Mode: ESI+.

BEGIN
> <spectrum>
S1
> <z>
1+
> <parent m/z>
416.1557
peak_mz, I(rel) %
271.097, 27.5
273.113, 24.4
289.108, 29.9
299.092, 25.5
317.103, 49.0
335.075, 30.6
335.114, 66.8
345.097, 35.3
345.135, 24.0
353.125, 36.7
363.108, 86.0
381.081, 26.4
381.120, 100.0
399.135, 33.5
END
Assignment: Ion C18H26NO10+, likely [M+NH4]+ of C18H22O10; structure open. (p = 0.97). Eluted at 2.8 min.
Peak assignments: 271.097: C16H15O4+ (C2H11NO6 lost); 273.113: C16H17O4+ (C2H9NO6 lost); 289.108: C16H17O5+ (C2H9NO5 lost); 299.092: C17H15O5+ (CH11NO5 lost); 317.103: C17H17O6+ (CH9NO4 lost); 335.075: C16H15O8+ (C2H11NO2 lost); 335.114: C17H19O7+ (CH7NO3 lost); 345.097: C18H17O7+ (H9NO3 lost); 363.108: C18H19O8+ (2 H2O + NH3 lost)

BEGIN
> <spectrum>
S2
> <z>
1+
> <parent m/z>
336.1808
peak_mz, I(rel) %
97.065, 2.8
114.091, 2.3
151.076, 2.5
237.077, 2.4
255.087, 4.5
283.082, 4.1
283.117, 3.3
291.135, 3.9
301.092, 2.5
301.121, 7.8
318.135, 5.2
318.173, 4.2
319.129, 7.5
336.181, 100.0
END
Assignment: Best ion formula, uncertain: C18H26NO5+. Eluted at 2.8 min.

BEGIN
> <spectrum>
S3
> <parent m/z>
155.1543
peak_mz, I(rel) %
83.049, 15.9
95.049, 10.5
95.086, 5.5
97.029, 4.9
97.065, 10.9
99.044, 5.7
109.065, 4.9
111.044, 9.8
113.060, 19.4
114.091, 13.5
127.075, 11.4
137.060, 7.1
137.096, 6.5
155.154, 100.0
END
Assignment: Fragments with one fitting formula: 95.086 C7H11+. Eluted at 2.8 min.

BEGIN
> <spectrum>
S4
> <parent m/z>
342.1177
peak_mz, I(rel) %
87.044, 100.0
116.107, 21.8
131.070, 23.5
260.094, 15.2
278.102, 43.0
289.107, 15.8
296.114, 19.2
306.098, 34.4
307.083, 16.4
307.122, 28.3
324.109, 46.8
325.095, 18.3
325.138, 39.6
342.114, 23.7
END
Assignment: Neutral losses: CH2O2 + H2O to 278.102. Ranked ion formulas (unconfirmed): C15H20NO8+ 0.83. If right, neutral C15H19NO8, [M+H]+. Under C15H20NO8+: fragment formulas: 324.109 C15H18NO7+, 307.083 C15H15O7+, 306.098 C15H16NO6+, 296.114 C14H18NO6+, 278.102 C14H16NO5+, 131.070 C6H11O3+, 116.107 C6H14NO+, 87.044 C4H7O2+. Eluted at 3.0 min.

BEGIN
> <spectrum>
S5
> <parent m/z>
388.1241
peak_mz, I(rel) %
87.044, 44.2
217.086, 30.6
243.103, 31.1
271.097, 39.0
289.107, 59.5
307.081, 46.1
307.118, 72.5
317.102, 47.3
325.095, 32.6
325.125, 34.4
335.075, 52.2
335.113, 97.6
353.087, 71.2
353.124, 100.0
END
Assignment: Ion C16H22NO10+, likely [M+NH4]+ of C16H18O10; structure open. Eluted at 3.0 min.

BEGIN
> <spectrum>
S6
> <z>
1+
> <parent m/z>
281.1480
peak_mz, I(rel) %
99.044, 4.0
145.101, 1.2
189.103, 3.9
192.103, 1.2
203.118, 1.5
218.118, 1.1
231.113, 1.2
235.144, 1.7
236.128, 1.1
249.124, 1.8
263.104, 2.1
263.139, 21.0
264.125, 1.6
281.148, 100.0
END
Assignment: Best ion formula, uncertain: C12H22N2NaO4+. A better scan would help confirm this. Eluted at 3.1 min.

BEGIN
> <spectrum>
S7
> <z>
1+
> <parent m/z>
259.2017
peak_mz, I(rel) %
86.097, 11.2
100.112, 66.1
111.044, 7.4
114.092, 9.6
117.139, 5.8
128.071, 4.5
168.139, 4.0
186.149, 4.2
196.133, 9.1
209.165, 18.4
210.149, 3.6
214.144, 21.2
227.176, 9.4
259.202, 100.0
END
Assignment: Tentatively 7-(6-aminohexylamino)-7-oxoheptanoic acid, NCCCCCCNC(=O)CCCCCC(=O)O or a related isomer (C13H26N2O3, [M+H]+). Likely class: Fatty Acyls. (p = 0.51). Eluted at 3.2 min.
Chance of each structure for C13H26N2O3 [M+H]+: 0.22 7-(6-aminohexylamino)-7-oxoheptanoic acid, NCCCCCCNC(=O)CCCCCC(=O)O; 0.78 something else
Peak assignments: 86.097: C5H12N+ (C8H15NO3 lost); 100.112: C6H14N+ (C7H13NO3 lost); 111.044: C6H7O2+ (C7H20N2O lost); 114.092: C6H12NO+ (C7H15NO2 lost); 117.139: C6H17N2+ (C7H10O3 lost); 128.071: C6H10NO2+ (C7H17NO lost); 168.139: C10H18NO+ (C3H9NO2 lost); 186.149: C10H20NO2+ (C3H7NO lost); 196.133: C11H18NO2+ (C2H9NO lost); 209.165: C12H21N2O+ (CH6O2 lost); 210.149: C12H20NO2+ (CH7NO lost); 214.144: C11H20NO3+ (C2H7N lost); 227.176: C12H23N2O2+ (CH4O lost); 259.202: precursor

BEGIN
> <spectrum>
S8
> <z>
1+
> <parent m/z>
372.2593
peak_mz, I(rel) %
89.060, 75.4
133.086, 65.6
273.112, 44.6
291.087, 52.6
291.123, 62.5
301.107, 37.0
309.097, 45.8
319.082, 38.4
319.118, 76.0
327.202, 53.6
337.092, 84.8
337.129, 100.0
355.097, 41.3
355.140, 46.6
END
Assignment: Composition C16H38NO8+; not identified further. Some main peaks are unassigned, so the spectrum may be mixed. Eluted at 3.4 min.

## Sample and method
Source given for the study: environmental samples
Mass spectrometer: Q Exactive
Sample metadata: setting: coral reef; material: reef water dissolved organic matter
Dataset: Moorea2021 Diel PearlJam Recharge
